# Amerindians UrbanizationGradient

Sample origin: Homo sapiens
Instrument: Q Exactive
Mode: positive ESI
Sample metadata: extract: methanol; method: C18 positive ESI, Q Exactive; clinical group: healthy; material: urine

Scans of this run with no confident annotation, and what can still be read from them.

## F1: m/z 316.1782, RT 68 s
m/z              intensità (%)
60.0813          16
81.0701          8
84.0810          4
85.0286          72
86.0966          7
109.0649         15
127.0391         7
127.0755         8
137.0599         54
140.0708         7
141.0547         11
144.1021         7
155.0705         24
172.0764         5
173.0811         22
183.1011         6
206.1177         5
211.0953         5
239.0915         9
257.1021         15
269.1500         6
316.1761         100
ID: Likely formula C15H25NO6 ([M+H]+, ion C15H26NO6+).
Peak assignments: m/z 60.0813 C3H10N+; m/z 81.0701 C6H9+; m/z 84.0810 C5H10N+; m/z 85.0286 C4H5O2+; m/z 86.0966 C5H12N+; m/z 109.0649 C7H9O+; m/z 127.0391 C6H7O3+; m/z 127.0755 C7H11O2+; m/z 137.0599 C8H9O2+; m/z 140.0708 C7H10NO2+; m/z 141.0547 C7H9O3+; m/z 144.1021 C7H14NO2+; m/z 155.0705 C8H11O3+; m/z 172.0764 C11H10NO+; m/z 173.0811 C8H13O4+; m/z 183.1011 C10H15O3+; m/z 206.1177 C12H16NO2+; m/z 239.0915 C12H15O5+ loss of C3H11NO; m/z 257.1021 C12H17O6+ loss of C3H9N; m/z 316.1761 C15H26NO6+ precursor

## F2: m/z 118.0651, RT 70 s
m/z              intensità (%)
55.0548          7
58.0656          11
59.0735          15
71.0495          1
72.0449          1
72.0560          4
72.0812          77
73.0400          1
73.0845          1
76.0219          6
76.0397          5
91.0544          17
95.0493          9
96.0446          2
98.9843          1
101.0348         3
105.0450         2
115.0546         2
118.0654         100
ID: The ion is C8H8N+.

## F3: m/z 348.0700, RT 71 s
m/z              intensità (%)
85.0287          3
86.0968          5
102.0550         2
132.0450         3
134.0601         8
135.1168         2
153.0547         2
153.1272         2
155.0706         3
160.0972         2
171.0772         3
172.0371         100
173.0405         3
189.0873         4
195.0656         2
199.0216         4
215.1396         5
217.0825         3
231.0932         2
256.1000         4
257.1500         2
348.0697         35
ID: Likely formula C14H15NO8 ([M+Na]+, ion C14H15NNaO8+).
Peak assignments: m/z 134.0601 C8H8NO+; m/z 172.0371 C8H7NNaO2+; m/z 348.0697 C14H15NNaO8+ precursor
Possible structures for C14H15NO8 [M+Na]+ (probability): 0.08 Dihyroxy-1H-indole glucuronide I, O=C(O)C1OC(Oc2cc3[nH]ccc3cc2O)C(O)C(O)C1O; 0.05 O=C1Nc2ccccc2C1OC1OC(C(=O)O)C(O)C(O)C1O (in silico); 0.87 none of these

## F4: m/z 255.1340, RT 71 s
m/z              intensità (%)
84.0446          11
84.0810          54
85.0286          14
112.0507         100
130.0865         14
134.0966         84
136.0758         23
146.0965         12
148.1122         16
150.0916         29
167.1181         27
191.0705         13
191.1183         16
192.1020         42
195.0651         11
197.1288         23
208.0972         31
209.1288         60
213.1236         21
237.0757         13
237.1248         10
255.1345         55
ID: Best ion formula, uncertain: C12H19N2O4+.
Peak assignments: m/z 84.0446 C4H6NO+; m/z 84.0810 C5H10N+; m/z 85.0286 C4H5O2+; m/z 130.0865 C6H12NO2+; m/z 134.0966 C9H12N+; m/z 136.0758 C8H10NO+; m/z 146.0965 C10H12N+; m/z 148.1122 C10H14N+; m/z 150.0916 C9H12NO+; m/z 167.1181 C9H15N2O+ loss of C3H4O3; m/z 191.0705 C11H11O3+ loss of CH8N2O; m/z 191.1183 C11H15N2O+ loss of CH2O2 + H2O; m/z 192.1020 C11H14NO2+ loss of CH5NO2; m/z 195.0651 C10H11O4+ loss of C2H8N2; m/z 197.1288 C10H17N2O2+ loss of C2H2O2; m/z 208.0972 C11H14NO3+ loss of CH5NO; m/z 209.1288 C11H17N2O2+ loss of CH2O2; m/z 213.1236 C10H17N2O3+ loss of C2H2O; m/z 237.1248 C12H17N2O3+ loss of H2O; m/z 255.1345 C12H19N2O4+ precursor
Possible structures for C12H18N2O4 [M+H]+ (probability): 0.08 2-acetamido-6-(5-oxo-2H-pyrrol-1-yl)hexanoic acid, CC(=O)NC(CCCCN1CC=CC1=O)C(=O)O; 0.04 pyrraline, NC(CCCCn1c(C=O)ccc1CO)C(=O)O; 0.04 CC#CC(=O)NCCCCC(NC(C)=O)C(=O)O (in silico); 0.84 none of these

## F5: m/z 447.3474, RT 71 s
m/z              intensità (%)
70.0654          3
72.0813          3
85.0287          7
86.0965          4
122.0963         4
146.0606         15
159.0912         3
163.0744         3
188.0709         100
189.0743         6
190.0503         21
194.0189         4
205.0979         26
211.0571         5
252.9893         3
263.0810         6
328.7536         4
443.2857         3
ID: Best ion formula, uncertain: C28H47O4+. This scan alone may not settle the call. Much of the strong signal is not assigned to this ion.

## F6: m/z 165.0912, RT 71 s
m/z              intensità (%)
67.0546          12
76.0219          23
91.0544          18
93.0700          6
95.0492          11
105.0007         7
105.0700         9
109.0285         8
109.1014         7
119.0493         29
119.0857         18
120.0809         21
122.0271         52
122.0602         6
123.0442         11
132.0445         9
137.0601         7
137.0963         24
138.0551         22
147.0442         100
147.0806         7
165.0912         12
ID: Losses from the precursor: CO to 137.0963, C3H6 to 123.0442, CH2O2 to 119.0857, C2H6O to 119.0493. Small ions: 120.0809 C8H10N+, 119.0857 C9H11+, 109.1014 C8H13+, 105.0700 C8H9+, 93.0700 C7H9+, 91.0544 C7H7+, 67.0546 C5H7+. Possible markers: 120.0809 (phenylalanine immonium), 91.0544 (benzyl or tropylium).

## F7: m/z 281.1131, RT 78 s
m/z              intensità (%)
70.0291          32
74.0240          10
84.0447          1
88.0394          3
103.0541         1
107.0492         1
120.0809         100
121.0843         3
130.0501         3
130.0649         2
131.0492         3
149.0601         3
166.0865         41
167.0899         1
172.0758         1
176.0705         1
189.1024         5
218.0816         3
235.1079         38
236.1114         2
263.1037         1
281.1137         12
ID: Tentatively beta-aspartyl-phenylalanine, NC(CC(=O)NC(Cc1ccccc1)C(=O)O)C(=O)O (C13H16N2O5, [M+H]+).
Peak assignments: m/z 70.0291 C3H4NO+; m/z 74.0240 C2H4NO2+; m/z 120.0809 C8H10N+; m/z 166.0865 C9H12NO2+; m/z 189.1024 C11H13N2O+ loss of C2H4O4; m/z 235.1079 C12H15N2O3+ loss of CH2O2; m/z 281.1137 C13H17N2O5+ precursor
Possible structures for C13H16N2O5 [M+H]+ (probability): 0.62 beta-aspartyl-phenylalanine, NC(CC(=O)NC(Cc1ccccc1)C(=O)O)C(=O)O; 0.05 Asp-Phe, NC(CC(=O)O)C(=O)NC(Cc1ccccc1)C(=O)O; 0.33 none of these

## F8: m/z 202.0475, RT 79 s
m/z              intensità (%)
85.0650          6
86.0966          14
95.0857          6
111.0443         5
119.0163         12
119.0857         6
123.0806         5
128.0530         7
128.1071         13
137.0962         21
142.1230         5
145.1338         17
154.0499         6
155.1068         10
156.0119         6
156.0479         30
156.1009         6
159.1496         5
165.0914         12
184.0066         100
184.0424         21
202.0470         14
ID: Best ion formula, uncertain: C9H9NNaO3+. Another ion of the same compound would help confirm this. Much of the strong signal is not assigned to this ion.

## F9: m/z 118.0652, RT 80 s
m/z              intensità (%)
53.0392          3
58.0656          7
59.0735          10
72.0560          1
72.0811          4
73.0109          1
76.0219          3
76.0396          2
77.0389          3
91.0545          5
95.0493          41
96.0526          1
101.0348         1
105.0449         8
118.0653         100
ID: The ion is C8H8N+.

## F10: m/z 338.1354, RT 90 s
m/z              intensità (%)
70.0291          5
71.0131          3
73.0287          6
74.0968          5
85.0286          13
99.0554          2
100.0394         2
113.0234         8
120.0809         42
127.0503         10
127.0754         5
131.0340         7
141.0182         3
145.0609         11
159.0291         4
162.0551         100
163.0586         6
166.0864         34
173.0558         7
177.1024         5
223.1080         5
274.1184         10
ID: [M+H]+ of C15H19N3O6; a weak lead is Asp-Gly-Phe, NC(CC(=O)O)C(=O)NCC(=O)NC(Cc1ccccc1)C(=O)O or something close to it.
Peak assignments: m/z 70.0291 C3H4NO+; m/z 73.0287 C3H5O2+; m/z 74.0968 C4H12N+; m/z 85.0286 C4H5O2+; m/z 113.0234 C5H5O3+; m/z 120.0809 C8H10N+; m/z 127.0503 C5H7N2O2+; m/z 127.0754 C7H11O2+; m/z 131.0340 C5H7O4+; m/z 145.0609 C5H9N2O3+; m/z 159.0291 C6H7O5+; m/z 162.0551 C9H8NO2+; m/z 166.0864 C9H12NO2+; m/z 173.0558 C6H9N2O4+; m/z 177.1024 C10H13N2O+; m/z 223.1080 C11H15N2O3+; m/z 274.1184 C14H16N3O3+ loss of CH2O2 + H2O
Possible structures for C15H19N3O6 [M+H]+ (probability): 0.13 Asp-Gly-Phe, NC(CC(=O)O)C(=O)NCC(=O)NC(Cc1ccccc1)C(=O)O; 0.03 Gly-Asp-Phe, NCC(=O)NC(CC(=O)O)C(=O)NC(Cc1ccccc1)C(=O)O; 0.84 none of these

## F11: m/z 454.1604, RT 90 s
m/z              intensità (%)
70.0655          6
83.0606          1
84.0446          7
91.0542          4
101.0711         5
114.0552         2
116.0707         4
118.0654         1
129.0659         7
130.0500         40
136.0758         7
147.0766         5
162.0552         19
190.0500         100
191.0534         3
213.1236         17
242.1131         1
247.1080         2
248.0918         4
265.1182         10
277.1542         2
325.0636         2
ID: Best ion formula, uncertain: C18H29N3NaO7S+. Another ion of the same compound would help confirm this.
Peak assignments: m/z 70.0655 C4H8N+; m/z 84.0446 C4H6NO+; m/z 101.0711 C4H9N2O+; m/z 129.0659 C5H9N2O2+; m/z 130.0500 C5H8NO3+; m/z 136.0758 C8H10NO+; m/z 147.0766 C5H11N2O3+; m/z 162.0552 C9H8NO2+; m/z 190.0500 C10H8NO3+; m/z 213.1236 C10H17N2O3+; m/z 265.1182 C13H17N2O4+

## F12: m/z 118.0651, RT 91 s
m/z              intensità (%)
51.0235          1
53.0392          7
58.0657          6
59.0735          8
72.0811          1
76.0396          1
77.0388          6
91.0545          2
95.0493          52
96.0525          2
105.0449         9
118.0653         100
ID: Best ion formula, uncertain: C8H8N+.

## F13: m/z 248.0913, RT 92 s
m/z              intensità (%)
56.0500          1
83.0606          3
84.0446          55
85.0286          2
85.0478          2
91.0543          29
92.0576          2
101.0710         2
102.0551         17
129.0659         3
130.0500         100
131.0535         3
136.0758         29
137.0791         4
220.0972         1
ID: [M+H-H2O]+ of C13H15NO5; a weak lead is N-Phenylacetylglutamic acid, O=C(O)CCC(NC(=O)Cc1ccccc1)C(=O)O or something close to it.
Peak assignments: m/z 84.0446 C4H6NO+; m/z 91.0543 C7H7+; m/z 102.0551 C4H8NO2+; m/z 130.0500 C5H8NO3+; m/z 136.0758 C8H10NO+
Possible structures for C13H15NO5 [M+H-H2O]+ (probability): 0.45 N-Phenylacetylglutamic acid, O=C(O)CCC(NC(=O)Cc1ccccc1)C(=O)O; 0.55 none of these

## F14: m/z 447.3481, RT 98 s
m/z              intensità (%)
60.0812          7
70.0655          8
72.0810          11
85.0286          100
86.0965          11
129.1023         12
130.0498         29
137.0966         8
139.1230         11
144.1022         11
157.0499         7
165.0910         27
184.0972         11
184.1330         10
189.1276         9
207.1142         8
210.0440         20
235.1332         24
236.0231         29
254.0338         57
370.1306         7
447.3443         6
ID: Small ions: 144.1022 C7H14NO2+, 139.1230 C8H15N2+, 137.0966 C9H13O+, 130.0498 C5H8NO3+, 86.0965 C5H12N+, 85.0286 C4H5O2+, 72.0810 C4H10N+, 70.0655 C4H8N+, 60.0812 C3H10N+. Possible markers: 85.0286 (the acylcarnitine marker).

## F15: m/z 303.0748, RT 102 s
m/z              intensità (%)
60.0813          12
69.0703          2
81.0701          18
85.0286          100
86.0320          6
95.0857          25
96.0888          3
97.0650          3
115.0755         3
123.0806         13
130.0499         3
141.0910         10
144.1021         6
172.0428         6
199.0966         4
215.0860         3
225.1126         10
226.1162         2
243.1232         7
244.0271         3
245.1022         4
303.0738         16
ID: Likely Phenylacetylglutamine, NC(=O)CCC(NC(=O)Cc1ccccc1)C(=O)O (C13H16N2O4, [M+K]+). Another ion of the same compound would help confirm this.
Peak assignments: m/z 60.0813 C3H10N+; m/z 81.0701 C6H9+; m/z 85.0286 C4H5O2+; m/z 95.0857 C7H11+; m/z 123.0806 C8H11O+; m/z 141.0910 C8H13O2+; m/z 144.1021 C7H14NO2+; m/z 303.0738 C13H16KN2O4+ precursor
